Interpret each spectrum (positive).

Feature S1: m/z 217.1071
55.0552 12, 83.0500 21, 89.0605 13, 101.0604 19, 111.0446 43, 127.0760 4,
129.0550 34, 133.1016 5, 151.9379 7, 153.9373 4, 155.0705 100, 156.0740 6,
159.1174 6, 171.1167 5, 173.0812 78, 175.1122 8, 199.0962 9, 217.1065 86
Tentatively Lactone G (AA-DEG), O=C1CCCCC(=O)OCCOCCO1 or a related isomer (C10H16O5, [M+H]+). (p = 0.61). It comes off at 530 s.
Assigned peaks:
55.0552 C4H7+
83.0500 C5H7O+
89.0605 C4H9O2+
101.0604 C5H9O2+
111.0446 C6H7O2+
127.0760 C7H11O2+ loss of C3H6O3
129.0550 C6H9O3+ loss of C4H8O2
155.0705 C8H11O3+ loss of C2H6O2
173.0812 C8H13O4+ loss of C2H4O
199.0962 C10H15O4+ loss of H2O
217.1065 C10H17O5+ (precursor)
Chance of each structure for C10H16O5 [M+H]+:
Lactone G (AA-DEG), O=C1CCCCC(=O)OCCOCCO1: 0.41
other: 0.59

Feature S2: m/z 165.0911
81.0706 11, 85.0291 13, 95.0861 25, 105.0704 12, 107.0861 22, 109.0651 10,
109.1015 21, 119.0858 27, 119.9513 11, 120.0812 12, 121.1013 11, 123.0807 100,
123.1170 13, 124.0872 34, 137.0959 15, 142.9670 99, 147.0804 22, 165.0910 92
Mass differences fit H2O to 147.0804, CH2O2 to 119.0858, C2H4O2 to 105.0704. Small ions: 120.0812 C8H10N+, 119.0858 C9H11+, 109.1015 C8H13+, 107.0861 C8H11+, 105.0704 C8H9+, 95.0861 C7H11+, 85.0291 C4H5O2+, 81.0706 C6H9+. It comes off at 532 s.

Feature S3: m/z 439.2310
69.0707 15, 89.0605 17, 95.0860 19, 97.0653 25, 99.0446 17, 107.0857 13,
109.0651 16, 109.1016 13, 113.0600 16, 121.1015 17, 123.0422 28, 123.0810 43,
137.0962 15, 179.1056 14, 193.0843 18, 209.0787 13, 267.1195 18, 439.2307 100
C21H36NaO8+; most likely C21H36O8 as [M+Na]+. No structure assigned. (p = 0.74). It comes off at 537 s.
Assigned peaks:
69.0707 C5H9+
89.0605 C4H9O2+
95.0860 C7H11+
97.0653 C6H9O+
99.0446 C5H7O2+
107.0857 C8H11+
109.0651 C7H9O+
109.1016 C8H13+
113.0600 C6H9O2+
123.0422 C5H8NaO2+
179.1056 C9H16NaO2+
193.0843 C9H14NaO3+
209.0787 C9H14NaO4+
439.2307 C21H36NaO8+ (precursor)

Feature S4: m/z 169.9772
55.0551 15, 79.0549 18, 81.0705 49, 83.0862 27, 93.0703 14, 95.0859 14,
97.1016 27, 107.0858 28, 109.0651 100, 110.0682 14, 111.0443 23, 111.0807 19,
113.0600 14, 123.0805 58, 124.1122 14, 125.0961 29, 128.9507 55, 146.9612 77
Likely inorganic or metal-containing ion. This scan alone may not settle the call. (p = 0.78). It comes off at 543 s.

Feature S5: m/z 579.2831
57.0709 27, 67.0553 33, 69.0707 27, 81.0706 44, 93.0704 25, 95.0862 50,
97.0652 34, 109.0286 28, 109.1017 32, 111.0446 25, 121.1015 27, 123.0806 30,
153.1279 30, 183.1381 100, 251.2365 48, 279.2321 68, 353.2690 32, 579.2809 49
Best ion formula, uncertain: C25H48NaO11S+. Another ion of the same compound would help confirm this. (p = 0.62). It comes off at 544 s.
Assigned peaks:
57.0709 C4H9+
67.0553 C5H7+
69.0707 C5H9+
81.0706 C6H9+
93.0704 C7H9+
95.0862 C7H11+
97.0652 C6H9O+
109.0286 C6H5O2+
109.1017 C8H13+
111.0446 C6H7O2+
153.1279 C10H17O+
183.1381 C11H19O2+
579.2809 C25H48NaO11S+ (precursor)

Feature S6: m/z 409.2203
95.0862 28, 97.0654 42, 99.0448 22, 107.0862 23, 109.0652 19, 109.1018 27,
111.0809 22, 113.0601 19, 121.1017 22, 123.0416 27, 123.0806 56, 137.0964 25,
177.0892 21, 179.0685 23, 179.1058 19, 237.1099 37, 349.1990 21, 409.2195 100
Best ion formula, uncertain: C20H34NaO7+. (p = 0.65). It comes off at 545 s.
Assigned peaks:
95.0862 C7H11+
97.0654 C6H9O+
99.0448 C5H7O2+
107.0862 C8H11+
109.0652 C7H9O+
109.1018 C8H13+
111.0809 C7H11O+
113.0601 C6H9O2+
123.0416 C5H8NaO2+
177.0892 C9H14NaO2+
179.0685 C8H12NaO3+
179.1058 C9H16NaO2+
237.1099 C11H18NaO4+
349.1990 C18H30NaO5+ loss of C2H4O2
409.2195 C20H34NaO7+ (precursor)

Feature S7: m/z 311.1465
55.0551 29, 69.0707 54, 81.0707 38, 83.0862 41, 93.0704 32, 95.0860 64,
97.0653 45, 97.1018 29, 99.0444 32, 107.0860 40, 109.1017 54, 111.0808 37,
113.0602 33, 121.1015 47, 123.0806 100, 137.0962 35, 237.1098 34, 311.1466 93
Best ion formula, uncertain: C14H24NaO6+. The call may need more than this one scan. (p = 0.64). It comes off at 548 s.
Assigned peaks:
55.0551 C4H7+
69.0707 C5H9+
81.0707 C6H9+
83.0862 C6H11+
93.0704 C7H9+
95.0860 C7H11+
97.0653 C6H9O+
97.1018 C7H13+
99.0444 C5H7O2+
107.0860 C8H11+
109.1017 C8H13+
111.0808 C7H11O+
113.0602 C6H9O2+
237.1098 C11H18NaO4+ loss of C3H6O2
311.1466 C14H24NaO6+ (precursor)

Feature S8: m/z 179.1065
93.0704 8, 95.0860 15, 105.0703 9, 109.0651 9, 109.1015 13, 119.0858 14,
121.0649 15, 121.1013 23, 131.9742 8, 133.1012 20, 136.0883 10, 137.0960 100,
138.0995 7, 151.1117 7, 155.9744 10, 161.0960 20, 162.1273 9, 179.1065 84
C11H15O2+; most likely C11H14O2 as [M+H]+. No structure assigned. (p = 0.82). It comes off at 552 s.
Assigned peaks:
93.0704 C7H9+ loss of C4H6O2
95.0860 C7H11+ loss of C4H4O2
105.0703 C8H9+ loss of C3H6O2
109.0651 C7H9O+ loss of C4H6O
109.1015 C8H13+ loss of C3H2O2
119.0858 C9H11+ loss of C2H4O2
121.0649 C8H9O+ loss of C3H6O
151.1117 C10H15O+ loss of CO
161.0960 C11H13O+ loss of H2O
179.1065 C11H15O2+ (precursor)
Chance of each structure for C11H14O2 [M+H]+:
3-acetyl-2,4,4-trimethylcyclohexa-2,5-dien-1-one, CC(=O)C1=C(C)C(=O)C=CC1(C)C: 0.16
2,6-dimethyl-6-(2-oxopropyl)cyclohexa-2,4-dien-1-one, CC(=O)CC1(C)C=CC=C(C)C1=O: 0.10
5-acetyl-4,6,6-trimethylcyclohexa-2,4-dien-1-one, CC(=O)C1=C(C)C=CC(=O)C1(C)C: 0.07
other: 0.67

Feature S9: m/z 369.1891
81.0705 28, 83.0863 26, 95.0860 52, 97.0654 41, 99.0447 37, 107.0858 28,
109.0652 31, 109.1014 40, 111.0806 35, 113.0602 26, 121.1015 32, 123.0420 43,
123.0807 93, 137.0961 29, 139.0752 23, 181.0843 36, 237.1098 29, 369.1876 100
Small ions: 109.1014 C8H13+, 107.0858 C8H11+, 99.0447 C5H7O2+, 97.0654 C6H9O+, 95.0860 C7H11+, 83.0863 C6H11+, 81.0705 C6H9+. Formula candidates: C17H30NaO7+ (100% of fragment height). It comes off at 554 s.

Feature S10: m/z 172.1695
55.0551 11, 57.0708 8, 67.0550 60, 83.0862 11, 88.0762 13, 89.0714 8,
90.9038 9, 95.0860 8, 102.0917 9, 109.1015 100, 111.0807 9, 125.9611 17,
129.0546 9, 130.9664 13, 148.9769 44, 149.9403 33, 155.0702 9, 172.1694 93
C10H22NO+; most likely C10H21NO as [M+H]+. No structure assigned. (p = 0.88). It comes off at 559 s.
Assigned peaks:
55.0551 C4H7+
57.0708 C4H9+
67.0550 C5H7+
83.0862 C6H11+ loss of C4H11NO
88.0762 C4H10NO+ loss of C6H12
95.0860 C7H11+ loss of C3H11NO
102.0917 C5H12NO+ loss of C5H10
109.1015 C8H13+ loss of C2H9NO
172.1694 C10H22NO+ (precursor)

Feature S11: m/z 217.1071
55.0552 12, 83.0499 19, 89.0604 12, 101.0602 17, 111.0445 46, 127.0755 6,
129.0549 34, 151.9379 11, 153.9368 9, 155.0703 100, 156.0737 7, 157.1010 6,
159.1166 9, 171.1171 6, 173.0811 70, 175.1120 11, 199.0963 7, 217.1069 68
Tentatively Lactone G (AA-DEG), O=C1CCCCC(=O)OCCOCCO1 or a related isomer (C10H16O5, [M+H]+). (p = 0.60). It comes off at 562 s.
Assigned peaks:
55.0552 C4H7+
83.0499 C5H7O+
89.0604 C4H9O2+
101.0602 C5H9O2+
111.0445 C6H7O2+
127.0755 C7H11O2+ loss of C3H6O3
129.0549 C6H9O3+ loss of C4H8O2
155.0703 C8H11O3+ loss of C2H6O2
173.0811 C8H13O4+ loss of C2H4O
199.0963 C10H15O4+ loss of H2O
217.1069 C10H17O5+ (precursor)
Chance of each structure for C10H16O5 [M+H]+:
Lactone G (AA-DEG), O=C1CCCCC(=O)OCCOCCO1: 0.40
other: 0.60

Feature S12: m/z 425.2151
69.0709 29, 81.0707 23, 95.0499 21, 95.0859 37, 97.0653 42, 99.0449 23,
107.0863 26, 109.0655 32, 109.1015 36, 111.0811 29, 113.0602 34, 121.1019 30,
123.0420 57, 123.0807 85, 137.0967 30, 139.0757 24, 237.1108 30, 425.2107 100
Small ions: 111.0811 C7H11O+, 109.1015 C8H13+, 109.0655 C7H9O+, 107.0863 C8H11+, 99.0449 C5H7O2+, 95.0859 C7H11+, 95.0499 C6H7O+, 81.0707 C6H9+, 69.0709 C5H9+. Formula candidates: C20H34NaO8+ (100% of fragment height). It comes off at 565 s.

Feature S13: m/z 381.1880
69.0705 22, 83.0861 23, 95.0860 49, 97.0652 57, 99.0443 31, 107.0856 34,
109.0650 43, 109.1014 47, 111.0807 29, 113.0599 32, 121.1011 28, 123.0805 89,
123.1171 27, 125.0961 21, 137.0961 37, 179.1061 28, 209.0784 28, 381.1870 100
C18H30NaO7+; most likely C18H30O7 as [M+Na]+. No structure assigned. (p = 0.81). It comes off at 567 s.
Assigned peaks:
69.0705 C5H9+
83.0861 C6H11+
95.0860 C7H11+
97.0652 C6H9O+
99.0443 C5H7O2+
107.0856 C8H11+
109.0650 C7H9O+
109.1014 C8H13+
111.0807 C7H11O+
113.0599 C6H9O2+
179.1061 C9H16NaO2+
209.0784 C9H14NaO4+
381.1870 C18H30NaO7+ (precursor)

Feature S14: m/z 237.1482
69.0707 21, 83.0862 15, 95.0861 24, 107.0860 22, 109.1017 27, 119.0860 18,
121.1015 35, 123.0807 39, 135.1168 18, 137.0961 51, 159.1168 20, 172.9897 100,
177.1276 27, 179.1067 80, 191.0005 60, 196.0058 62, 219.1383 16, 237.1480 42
C14H21O3+; most likely C14H20O3 as [M+H]+. No structure assigned. (p = 0.92). It comes off at 567 s.
Assigned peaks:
69.0707 C5H9+
83.0862 C6H11+
95.0861 C7H11+
107.0860 C8H11+
109.1017 C8H13+
119.0860 C9H11+
159.1168 C12H15+ loss of C2H6O3
177.1276 C12H17O+ loss of C2H4O2
179.1067 C11H15O2+ loss of C3H6O
219.1383 C14H19O2+ loss of H2O
237.1480 C14H21O3+ (precursor)

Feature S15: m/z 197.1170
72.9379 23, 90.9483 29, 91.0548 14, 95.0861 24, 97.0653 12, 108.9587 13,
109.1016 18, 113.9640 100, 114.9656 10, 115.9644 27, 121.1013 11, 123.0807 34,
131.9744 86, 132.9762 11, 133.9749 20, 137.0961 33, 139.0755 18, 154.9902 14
Composition C11H17O3+; not identified further. Much of the strong signal is not assigned to this ion. It comes off at 568 s.

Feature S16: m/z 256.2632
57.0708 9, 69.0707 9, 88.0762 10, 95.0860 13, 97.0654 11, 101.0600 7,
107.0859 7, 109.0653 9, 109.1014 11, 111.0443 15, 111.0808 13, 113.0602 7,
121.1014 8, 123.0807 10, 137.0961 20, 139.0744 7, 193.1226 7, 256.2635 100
C16H34NO+; most likely C16H33NO as [M+H]+. No structure assigned. It comes off at 569 s.

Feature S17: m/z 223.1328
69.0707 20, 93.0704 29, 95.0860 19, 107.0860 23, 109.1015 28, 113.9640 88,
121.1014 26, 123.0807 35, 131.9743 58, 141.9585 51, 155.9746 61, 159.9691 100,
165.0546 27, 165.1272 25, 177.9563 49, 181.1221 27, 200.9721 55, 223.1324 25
C13H19O3+; most likely C13H18O3 as [M+H]+. No structure assigned. Much of the strong signal is not assigned to this ion. It comes off at 575 s.

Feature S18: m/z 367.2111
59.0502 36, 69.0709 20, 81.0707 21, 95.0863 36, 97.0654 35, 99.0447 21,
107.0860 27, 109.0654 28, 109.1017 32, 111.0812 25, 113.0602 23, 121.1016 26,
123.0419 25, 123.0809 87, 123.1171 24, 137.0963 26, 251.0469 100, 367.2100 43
Best ion formula, uncertain: C20H31O6+. This scan alone may not settle the call. (p = 0.80). It comes off at 583 s.
Assigned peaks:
59.0502 C3H7O+
69.0709 C5H9+
81.0707 C6H9+
95.0863 C7H11+
97.0654 C6H9O+
99.0447 C5H7O2+
107.0860 C8H11+
109.0654 C7H9O+
109.1017 C8H13+
111.0812 C7H11O+
113.0602 C6H9O2+
367.2100 C20H31O6+ (precursor)

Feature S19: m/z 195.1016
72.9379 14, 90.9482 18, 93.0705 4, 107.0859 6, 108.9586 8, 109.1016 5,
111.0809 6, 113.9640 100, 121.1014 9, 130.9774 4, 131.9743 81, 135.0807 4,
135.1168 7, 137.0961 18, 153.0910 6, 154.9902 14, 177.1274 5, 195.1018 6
C11H15O3+; most likely C11H14O3 as [M+H]+. No structure assigned. Much of the strong signal is not assigned to this ion. It comes off at 586 s.

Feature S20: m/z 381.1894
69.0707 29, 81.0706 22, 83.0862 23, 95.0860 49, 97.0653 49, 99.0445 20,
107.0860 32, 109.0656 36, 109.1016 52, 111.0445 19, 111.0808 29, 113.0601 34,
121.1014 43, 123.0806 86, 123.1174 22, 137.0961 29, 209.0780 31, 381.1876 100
C18H30NaO7+; most likely C18H30O7 as [M+Na]+. No structure assigned. (p = 0.82). It comes off at 590 s.
Assigned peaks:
69.0707 C5H9+
81.0706 C6H9+
83.0862 C6H11+
95.0860 C7H11+
97.0653 C6H9O+
99.0445 C5H7O2+
107.0860 C8H11+
109.0656 C7H9O+
109.1016 C8H13+
111.0445 C6H7O2+
111.0808 C7H11O+
113.0601 C6H9O2+
209.0780 C9H14NaO4+
381.1876 C18H30NaO7+ (precursor)

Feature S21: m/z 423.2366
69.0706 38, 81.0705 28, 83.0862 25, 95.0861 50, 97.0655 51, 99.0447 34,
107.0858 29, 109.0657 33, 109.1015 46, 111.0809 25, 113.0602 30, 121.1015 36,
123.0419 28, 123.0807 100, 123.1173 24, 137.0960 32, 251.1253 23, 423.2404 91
Small ions: 109.1015 C8H13+, 109.0657 C7H9O+, 107.0858 C8H11+, 99.0447 C5H7O2+, 97.0655 C6H9O+, 95.0861 C7H11+, 83.0862 C6H11+, 81.0705 C6H9+, 69.0706 C5H9+. Formula candidates: C21H36NaO7+ (100% of fragment height). It comes off at 591 s.

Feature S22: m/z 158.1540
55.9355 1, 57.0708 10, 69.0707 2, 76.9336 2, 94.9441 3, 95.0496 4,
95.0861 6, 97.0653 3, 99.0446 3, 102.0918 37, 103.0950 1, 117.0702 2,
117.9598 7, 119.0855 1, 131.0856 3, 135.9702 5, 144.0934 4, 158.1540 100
Composition C9H20NO+; not identified further. This scan alone may not settle the call. (p = 0.98). It comes off at 592 s.
Assigned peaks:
57.0708 C4H9+
69.0707 C5H9+ loss of C4H11NO
95.0861 C7H11+ loss of C2H9NO
102.0918 C5H12NO+ loss of C4H8
158.1540 C9H20NO+ (precursor)

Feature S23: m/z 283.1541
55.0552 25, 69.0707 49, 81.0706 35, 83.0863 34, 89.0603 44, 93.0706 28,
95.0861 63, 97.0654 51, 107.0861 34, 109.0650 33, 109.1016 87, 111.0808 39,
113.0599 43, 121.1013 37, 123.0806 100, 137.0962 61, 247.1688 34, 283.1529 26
C15H23O5+; most likely C15H22O5 as [M+H]+. No structure assigned. (p = 0.74). It comes off at 593 s.
Assigned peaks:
55.0552 C4H7+
69.0707 C5H9+
81.0706 C6H9+
83.0863 C6H11+
89.0603 C4H9O2+
93.0706 C7H9+
95.0861 C7H11+
97.0654 C6H9O+
107.0861 C8H11+
109.0650 C7H9O+
109.1016 C8H13+
111.0808 C7H11O+
113.0599 C6H9O2+
283.1529 C15H23O5+ (precursor)
Chance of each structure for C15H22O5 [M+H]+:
artemisinin, CC1CCC2C(C)C(=O)OC3OC4(C)CCC1C32OO4: 0.21
CC(C=CC1(O)C2(C)COC1(C)CC(O)C2)=CC(=O)O: 0.09
CC1CCC23OOC(C)(O2)C2OC3(C1)C(C)C(=O)C2C: 0.05
other: 0.65

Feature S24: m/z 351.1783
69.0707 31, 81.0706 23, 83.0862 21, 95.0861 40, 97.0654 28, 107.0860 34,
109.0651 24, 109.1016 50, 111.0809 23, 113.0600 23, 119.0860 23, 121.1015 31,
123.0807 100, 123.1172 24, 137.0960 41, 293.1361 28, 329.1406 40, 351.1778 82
Best ion formula, uncertain: C17H28NaO6+. Another ion of the same compound would help confirm this. (p = 0.52). It comes off at 594 s.
Assigned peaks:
69.0707 C5H9+
81.0706 C6H9+
83.0862 C6H11+
95.0861 C7H11+
97.0654 C6H9O+
107.0860 C8H11+
109.0651 C7H9O+
109.1016 C8H13+
111.0809 C7H11O+
113.0600 C6H9O2+
119.0860 C9H11+
293.1361 C14H22NaO5+ loss of C3H6O
351.1778 C17H28NaO6+ (precursor)

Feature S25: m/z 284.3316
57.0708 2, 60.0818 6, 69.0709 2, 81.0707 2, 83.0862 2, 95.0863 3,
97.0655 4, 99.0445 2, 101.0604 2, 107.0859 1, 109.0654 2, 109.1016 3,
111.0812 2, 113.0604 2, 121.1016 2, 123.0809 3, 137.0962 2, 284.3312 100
Best ion formula, uncertain: C19H42N+. It comes off at 595 s.

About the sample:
Source given for the study: environmental samples
Sample: method: laboratory 12; extract: PPL solid-phase extraction; material: algae extract
Project: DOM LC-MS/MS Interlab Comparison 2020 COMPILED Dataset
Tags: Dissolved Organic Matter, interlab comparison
